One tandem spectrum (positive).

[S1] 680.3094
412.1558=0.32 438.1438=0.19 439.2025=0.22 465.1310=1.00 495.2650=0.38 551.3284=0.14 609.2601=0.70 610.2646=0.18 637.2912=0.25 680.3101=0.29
No annotation. tR 698 s.

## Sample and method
Sample origin: Alternaria
MS platform: Q Exactive
Sample metadata: extract: ethyl acetate; material: fungal culture extract; time: 3 weeks; method: C18 reverse phase, positive ESI, Q Exactive
Data set: Chemical and Genetic Fungal Diversity
